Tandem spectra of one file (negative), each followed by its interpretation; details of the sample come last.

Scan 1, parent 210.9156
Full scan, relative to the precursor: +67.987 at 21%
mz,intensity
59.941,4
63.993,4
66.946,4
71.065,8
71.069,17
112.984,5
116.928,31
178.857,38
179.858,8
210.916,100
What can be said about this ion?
Reads as inorganic or metal-containing ion. Estimated probability 0.80. Retention 1234 s. Energy setting: 21.5.

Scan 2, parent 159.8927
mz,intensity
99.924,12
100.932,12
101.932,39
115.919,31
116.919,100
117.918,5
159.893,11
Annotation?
Reads as inorganic or metal-containing ion. Estimated probability 0.80. The spectrum may be mixed. Retention 1234 s. Energy setting: 21.5.

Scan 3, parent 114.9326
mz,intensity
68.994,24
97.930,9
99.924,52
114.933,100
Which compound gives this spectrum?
Reads as inorganic or metal-containing ion. This scan alone may not settle the call. Estimated probability 0.78. Retention 1234 s. Energy setting: 21.5.

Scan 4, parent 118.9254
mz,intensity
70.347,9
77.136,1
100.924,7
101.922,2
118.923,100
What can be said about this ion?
Reads as inorganic or metal-containing ion. This scan alone may not settle the call. Estimated probability 0.78. Retention 1234 s. Energy setting: 21.5.

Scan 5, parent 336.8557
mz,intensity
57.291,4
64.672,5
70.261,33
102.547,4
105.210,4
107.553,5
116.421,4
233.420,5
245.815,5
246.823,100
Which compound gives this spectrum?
Reads as inorganic or metal-containing ion. This scan alone may not settle the call. Estimated probability 0.78. Retention 1234 s. Energy setting: 21.5.

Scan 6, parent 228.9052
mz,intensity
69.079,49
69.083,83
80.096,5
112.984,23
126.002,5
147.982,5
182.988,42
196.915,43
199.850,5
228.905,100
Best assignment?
Reads as inorganic or metal-containing ion. This scan alone may not settle the call. Estimated probability 0.78. Retention 1234 s. Energy setting: 21.5.

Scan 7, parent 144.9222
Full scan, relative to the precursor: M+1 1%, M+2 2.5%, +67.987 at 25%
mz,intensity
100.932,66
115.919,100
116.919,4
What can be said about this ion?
Reads as inorganic or metal-containing ion. Estimated probability 0.80. Retention 1235 s. Energy setting: 21.5.

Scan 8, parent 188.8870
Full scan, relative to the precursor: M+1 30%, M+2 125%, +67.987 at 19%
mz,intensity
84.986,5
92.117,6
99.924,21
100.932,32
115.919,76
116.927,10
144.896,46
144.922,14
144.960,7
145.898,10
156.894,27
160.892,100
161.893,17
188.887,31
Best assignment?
Reads as inorganic or metal-containing ion. Estimated probability 0.80. Retention 1235 s. Energy setting: 21.5.

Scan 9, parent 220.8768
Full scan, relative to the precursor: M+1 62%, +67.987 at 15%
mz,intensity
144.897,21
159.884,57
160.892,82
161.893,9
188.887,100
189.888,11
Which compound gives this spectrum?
Reads as inorganic or metal-containing ion. Estimated probability 0.80. Retention 1236 s. Energy setting: 21.5.

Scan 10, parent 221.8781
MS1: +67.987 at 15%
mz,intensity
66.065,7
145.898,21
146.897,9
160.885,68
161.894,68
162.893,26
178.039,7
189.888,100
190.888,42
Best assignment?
Reads as inorganic or metal-containing ion. Estimated probability 0.80. Retention 1236 s. Energy setting: 21.5.

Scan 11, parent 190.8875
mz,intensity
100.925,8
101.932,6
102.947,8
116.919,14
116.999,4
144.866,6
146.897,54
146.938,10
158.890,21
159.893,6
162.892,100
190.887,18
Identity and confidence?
Reads as inorganic or metal-containing ion. Estimated probability 0.80. The spectrum may be mixed. Retention 1236 s. Energy setting: 21.5.

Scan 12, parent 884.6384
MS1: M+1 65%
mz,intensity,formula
279.233,80,C18H31O2-
353.342,19,C23H45O2-
495.760,4,
519.342,3,
526.932,4,
797.601,5,
838.598,5,C47H85NO9P- (loss of C2H6O)
884.639,100,precursor
Annotation?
Likely the lipid PS 43:2 (C49H92NO10P, [M-H]-). Estimated probability 0.85. Retention 1236 s. Energy setting: 21.5.

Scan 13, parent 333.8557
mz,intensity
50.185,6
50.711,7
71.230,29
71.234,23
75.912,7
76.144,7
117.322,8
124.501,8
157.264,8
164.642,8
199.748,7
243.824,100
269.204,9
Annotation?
Reads as inorganic or metal-containing ion. This scan alone may not settle the call. Estimated probability 0.78. Retention 1236 s. Energy setting: 21.5.

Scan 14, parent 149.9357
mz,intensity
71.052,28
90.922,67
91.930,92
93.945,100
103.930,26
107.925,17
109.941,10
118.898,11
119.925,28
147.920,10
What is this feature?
Reads as inorganic or metal-containing ion. Estimated probability 0.80. Retention 1237 s. Energy setting: 21.5.

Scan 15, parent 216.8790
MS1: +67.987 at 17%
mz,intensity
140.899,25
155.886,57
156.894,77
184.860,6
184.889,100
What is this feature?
Reads as inorganic or metal-containing ion. Estimated probability 0.80. Retention 1237 s. Energy setting: 21.5.

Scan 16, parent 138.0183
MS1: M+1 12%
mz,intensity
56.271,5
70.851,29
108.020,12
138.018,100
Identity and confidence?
Reads as inorganic or metal-containing ion. This scan alone may not settle the call. Estimated probability 0.78. Retention 1238 s. Energy setting: 21.5.

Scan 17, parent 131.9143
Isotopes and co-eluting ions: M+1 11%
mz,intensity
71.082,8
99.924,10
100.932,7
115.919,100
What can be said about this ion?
Reads as inorganic or metal-containing ion. This scan alone may not settle the call. Estimated probability 0.78. Retention 1238 s. Energy setting: 21.5.

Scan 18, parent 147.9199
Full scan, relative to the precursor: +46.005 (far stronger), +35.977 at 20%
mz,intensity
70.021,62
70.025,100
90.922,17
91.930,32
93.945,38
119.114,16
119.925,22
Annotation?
Reads as inorganic or metal-containing ion. Estimated probability 0.80. Retention 1239 s. Energy setting: 21.5.

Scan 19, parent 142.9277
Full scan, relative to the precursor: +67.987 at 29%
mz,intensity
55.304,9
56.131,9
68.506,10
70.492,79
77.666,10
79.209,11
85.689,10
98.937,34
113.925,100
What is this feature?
Reads as inorganic or metal-containing ion. This scan alone may not settle the call. Estimated probability 0.78. Retention 1240 s. Energy setting: 21.5.

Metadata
Organism: Solanum lycopersicum
Acquired on: Thermo Q Exactive Plus Orbitrap
Study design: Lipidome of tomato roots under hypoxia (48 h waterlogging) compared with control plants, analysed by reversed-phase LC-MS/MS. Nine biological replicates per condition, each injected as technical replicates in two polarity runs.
Material: roots
Strain: Moneymaker
Treatment: control (no waterlogging)
Method: C30 reversed phase, negative mode
Extract: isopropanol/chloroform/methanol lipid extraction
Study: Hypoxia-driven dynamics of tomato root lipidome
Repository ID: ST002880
